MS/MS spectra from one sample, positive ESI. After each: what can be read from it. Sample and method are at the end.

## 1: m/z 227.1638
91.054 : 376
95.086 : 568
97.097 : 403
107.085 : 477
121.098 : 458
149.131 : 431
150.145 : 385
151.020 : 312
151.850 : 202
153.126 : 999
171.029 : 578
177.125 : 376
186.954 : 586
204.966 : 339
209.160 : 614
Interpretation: Fragments with one fitting formula: 107.085 C8H11+, 95.086 C7H11+. Retention 0.9 min.

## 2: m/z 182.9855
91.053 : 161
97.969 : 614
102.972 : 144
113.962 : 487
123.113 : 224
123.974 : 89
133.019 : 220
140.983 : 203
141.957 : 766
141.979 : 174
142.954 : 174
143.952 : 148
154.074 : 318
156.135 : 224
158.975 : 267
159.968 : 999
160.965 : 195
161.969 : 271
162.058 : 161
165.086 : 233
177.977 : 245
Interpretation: Reads as inorganic or metal-containing ion. This scan alone may not settle the call. Retention 1.0 min.

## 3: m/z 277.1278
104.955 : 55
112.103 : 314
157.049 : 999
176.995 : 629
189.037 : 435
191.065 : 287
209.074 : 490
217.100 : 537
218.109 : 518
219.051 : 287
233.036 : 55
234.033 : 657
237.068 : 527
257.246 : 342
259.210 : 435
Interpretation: Ion formula C12H21O7+; adduct and structure open. This scan alone may not settle the call. Much of the strong signal is not assigned to this ion. Retention 1.3 min.

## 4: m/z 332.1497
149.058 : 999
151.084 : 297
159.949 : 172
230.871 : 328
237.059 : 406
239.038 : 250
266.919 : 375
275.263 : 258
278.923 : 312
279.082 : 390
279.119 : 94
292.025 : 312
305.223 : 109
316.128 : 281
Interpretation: Tentative composition C18H22NO5+. Another ion of the same compound would help confirm this. Retention 1.5 min.

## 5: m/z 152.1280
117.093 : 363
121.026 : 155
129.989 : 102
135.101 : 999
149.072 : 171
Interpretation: Tentative composition C6H18NO3+. Retention 1.5 min.
Peak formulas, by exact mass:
  135.101 = C6H15O3+ (loss of NH3)

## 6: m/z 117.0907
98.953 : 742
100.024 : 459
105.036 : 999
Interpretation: Tentative composition C6H13O2+. This scan alone may not settle the call. Much of the strong signal is not assigned to this ion. Retention 0.8 min.

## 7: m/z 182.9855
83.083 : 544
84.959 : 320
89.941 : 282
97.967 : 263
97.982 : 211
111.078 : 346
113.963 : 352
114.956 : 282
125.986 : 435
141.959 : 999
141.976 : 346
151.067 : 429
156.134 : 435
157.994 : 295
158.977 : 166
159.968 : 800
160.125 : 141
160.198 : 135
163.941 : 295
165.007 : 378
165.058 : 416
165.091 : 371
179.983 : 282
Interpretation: Reads as inorganic or metal-containing ion. This scan alone may not settle the call. Retention 1.7 min.

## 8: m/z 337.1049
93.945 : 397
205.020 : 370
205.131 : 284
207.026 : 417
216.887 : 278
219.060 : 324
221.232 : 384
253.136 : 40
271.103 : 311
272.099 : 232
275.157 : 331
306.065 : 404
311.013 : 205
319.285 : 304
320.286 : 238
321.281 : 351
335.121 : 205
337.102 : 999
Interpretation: Ion formula C18H18NaO5+; adduct and structure open. Another ion of the same compound would help confirm this. Much of the strong signal is not assigned to this ion. Retention 1.3 min.

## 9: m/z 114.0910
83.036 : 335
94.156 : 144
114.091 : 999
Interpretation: Tentative composition C6H12NO+. This scan alone may not settle the call. Retention 1.8 min.

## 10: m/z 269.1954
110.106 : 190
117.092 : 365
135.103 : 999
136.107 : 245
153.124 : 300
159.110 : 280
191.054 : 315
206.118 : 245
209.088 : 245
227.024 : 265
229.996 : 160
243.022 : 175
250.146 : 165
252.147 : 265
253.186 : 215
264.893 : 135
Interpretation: Tentative composition C12H29O6+. This scan alone may not settle the call. Much of the strong signal is not assigned to this ion. Retention 1.0 min.

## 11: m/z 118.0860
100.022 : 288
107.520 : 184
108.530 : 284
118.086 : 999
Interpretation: Tentative composition C5H12NO2+. This scan alone may not settle the call. Retention 1.3 min.

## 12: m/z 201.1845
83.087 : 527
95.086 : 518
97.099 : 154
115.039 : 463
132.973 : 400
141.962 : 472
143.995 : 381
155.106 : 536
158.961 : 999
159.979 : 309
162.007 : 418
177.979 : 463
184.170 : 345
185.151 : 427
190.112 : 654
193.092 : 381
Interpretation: No annotation. Retention 1.0 min.

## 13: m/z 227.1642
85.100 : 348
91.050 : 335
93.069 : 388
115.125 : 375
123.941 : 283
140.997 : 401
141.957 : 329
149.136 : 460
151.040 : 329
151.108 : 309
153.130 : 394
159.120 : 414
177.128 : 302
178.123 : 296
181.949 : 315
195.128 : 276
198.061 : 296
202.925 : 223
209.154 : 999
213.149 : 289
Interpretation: Tentative composition C13H23O3+. Much of the strong signal is not assigned to this ion. Retention 1.4 min.

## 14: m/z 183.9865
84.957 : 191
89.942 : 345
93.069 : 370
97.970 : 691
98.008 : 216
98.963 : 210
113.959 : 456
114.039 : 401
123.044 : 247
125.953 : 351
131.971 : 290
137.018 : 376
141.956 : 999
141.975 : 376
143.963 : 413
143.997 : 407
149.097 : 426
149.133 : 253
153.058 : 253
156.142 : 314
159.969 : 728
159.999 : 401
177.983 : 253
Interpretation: Precursor loses C2H2O to 141.975. Retention 1.2 min.

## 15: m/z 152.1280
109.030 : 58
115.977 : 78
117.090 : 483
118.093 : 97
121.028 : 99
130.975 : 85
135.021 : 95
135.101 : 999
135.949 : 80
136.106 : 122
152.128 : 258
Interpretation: Ion C6H18NO3+, likely [M+NH4]+ of C6H14O3; structure open. Class: Organooxygen compounds. Retention 0.8 min.
Structure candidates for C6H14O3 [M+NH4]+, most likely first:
  1,1'-oxydi-2-propanol, CC(O)COCC(C)O 0.17
  poly(propylene glycol) macromolecule, CC(O)COC(C)CO 0.12
  3-(3-hydroxypropoxy)propan-1-ol, OCCCOCCCO 0.07
  not listed 0.64
Peak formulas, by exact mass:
  152.128 = C6H18NO3+ (precursor)
  135.101 = C6H15O3+ (loss of NH3)
  117.090 = C6H13O2+ (loss of H2O + NH3)

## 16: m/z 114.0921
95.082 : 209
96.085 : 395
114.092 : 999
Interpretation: Ion formula C6H12NO+; adduct and structure open. This scan alone may not settle the call. Retention 1.9 min.

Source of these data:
Organism listed for the study: Homo sapiens
Instrument: maXis
Study design: Personal beauty products brought in by volunteers were analysed by LC-MS/MS to catalogue ingredients that later appear on skin. The products were sampled before the study (T0) and when volunteers returned to their normal routine (weeks 7-9). Each run is one product from one volunteer.
Method: UPLC-Q-TOF maXis positive mode
Material: personal beauty product
Title: Personal Beauty products used during T0 and T7-T9
